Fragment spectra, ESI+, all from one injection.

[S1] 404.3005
# Strong [over 40%]
104.0705 [C4H10NO2+]
# Medium [10 to 40%]
86.0602 [C4H8NO+], 204.1588 [C10H22NO3+], 351.2323, 369.2424
# Weak [up to 10%]
67.0546 [C5H7+], 81.0701 [C6H9+], 86.0965, 93.0701 [C7H9+], 95.0858 [C7H11+], 103.1359, 107.0855 [C8H11+], 159.1169 [C12H15+], 232.9280, 243.1365, 290.1986, 291.1943 [C18H27O3+], 309.6943, 387.2515
Annotation: Best ion formula, uncertain: C21H42NO6+. Another ion of the same compound would help confirm this. RT 4.4 min.

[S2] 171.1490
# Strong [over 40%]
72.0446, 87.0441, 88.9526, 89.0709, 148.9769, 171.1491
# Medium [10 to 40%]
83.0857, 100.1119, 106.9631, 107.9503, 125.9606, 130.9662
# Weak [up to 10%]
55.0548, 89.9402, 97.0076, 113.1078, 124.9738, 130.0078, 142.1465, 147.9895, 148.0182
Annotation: C9H19N2O+; most likely C9H18N2O as [M+H]+. No structure assigned. Some main peaks are unassigned, so the spectrum may be mixed. RT 4.5 min.

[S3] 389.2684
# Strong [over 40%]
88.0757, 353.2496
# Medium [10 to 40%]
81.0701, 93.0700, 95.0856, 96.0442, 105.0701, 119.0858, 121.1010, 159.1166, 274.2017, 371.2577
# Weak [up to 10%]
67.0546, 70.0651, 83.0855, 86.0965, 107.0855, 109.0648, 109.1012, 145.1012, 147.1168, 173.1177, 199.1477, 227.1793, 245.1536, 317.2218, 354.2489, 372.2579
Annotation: The ion is C24H37O4+. A better scan would help confirm this. RT 4.5 min.

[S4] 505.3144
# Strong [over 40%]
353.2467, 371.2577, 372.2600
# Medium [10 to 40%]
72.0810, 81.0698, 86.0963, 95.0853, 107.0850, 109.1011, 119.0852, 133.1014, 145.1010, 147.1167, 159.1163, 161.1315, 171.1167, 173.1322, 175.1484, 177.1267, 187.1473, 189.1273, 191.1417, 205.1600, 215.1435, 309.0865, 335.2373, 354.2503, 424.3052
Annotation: Fragments with one fitting formula: 173.1322 C13H17+, 171.1167 C13H15+, 159.1163 C12H15+, 147.1167 C11H15+, 145.1010 C11H13+, 133.1014 C10H13+, 119.0852 C9H11+, 109.1011 C8H13+, 107.0850 C8H11+, 95.0853 C7H11+, 86.0963 C5H12N+, 81.0698 C6H9+, 72.0810 C4H10N+. No formula scored well. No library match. RT 4.2 min.

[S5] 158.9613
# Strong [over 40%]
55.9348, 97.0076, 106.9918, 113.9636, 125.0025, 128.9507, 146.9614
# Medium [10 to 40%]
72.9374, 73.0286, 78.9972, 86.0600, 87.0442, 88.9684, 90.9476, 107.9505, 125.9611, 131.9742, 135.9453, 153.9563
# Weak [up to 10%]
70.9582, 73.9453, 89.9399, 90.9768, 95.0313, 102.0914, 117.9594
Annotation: Likely inorganic or metal-containing ion. RT 4.2 min.

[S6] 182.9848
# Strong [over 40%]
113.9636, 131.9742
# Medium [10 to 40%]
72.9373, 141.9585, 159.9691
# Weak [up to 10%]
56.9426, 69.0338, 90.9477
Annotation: Likely inorganic or metal-containing ion. RT 4.3 min.

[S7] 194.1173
# Strong [over 40%]
135.0440 [C8H7O2+], 194.1175 [C11H16NO2+ precursor]
# Medium [10 to 40%]
58.0655 [C3H8N+]
# Weak [up to 10%]
107.0490 [C7H7O+], 136.0478
Annotation: Tentatively (4-carboxyphenyl)methyl-trimethylazanium, C[N+](C)(C)Cc1ccc(C(=O)O)cc1 (C11H16NO2, [M]+). RT 4.3 min.
Chance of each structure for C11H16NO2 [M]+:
58% (4-carboxyphenyl)methyl-trimethylazanium, C[N+](C)(C)Cc1ccc(C(=O)O)cc1
6% (3-carboxyphenyl)methyl-trimethylazanium, C[N+](C)(C)Cc1cccc(C(=O)O)c1
36% none of these

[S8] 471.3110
# Strong [over 40%]
95.0854 [C7H11+], 107.0854 [C8H11+], 109.1012 [C8H13+], 119.0856 [C9H11+], 121.1011 [C9H13+], 133.1012 [C10H13+], 140.0679, 145.1012 [C11H13+], 159.1172 [C12H15+], 161.1325 [C12H17+], 173.1325 [C13H17+], 175.1484 [C13H19+], 187.1481 [C14H19+], 189.1641 [C14H21+]
# Medium [10 to 40%]
81.0702 [C6H9+], 93.0700 [C7H9+], 105.0700 [C8H9+], 131.0855 [C10H11+], 135.1167 [C10H15+], 137.0455, 147.1169 [C11H15+], 149.1322 [C11H17+], 163.1480 [C12H19+], 185.1325 [C14H17+], 199.1480 [C15H19+], 201.1638 [C15H21+], 219.1378 [C14H19O2+], 231.1382 [C15H19O2+]
Annotation: C29H43O5+; most likely C29H42O5 as [M+H]+. No structure assigned. RT 4.4 min.

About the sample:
Source: Mus musculus
Acquired on: Q Exactive
Preparation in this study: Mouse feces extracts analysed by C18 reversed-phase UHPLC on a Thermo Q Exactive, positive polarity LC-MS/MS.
Run details: material: feces; genotype: ob/ob leptin-deficient; medium: normal chow diet
Study: SEED - Fpr1
Keywords: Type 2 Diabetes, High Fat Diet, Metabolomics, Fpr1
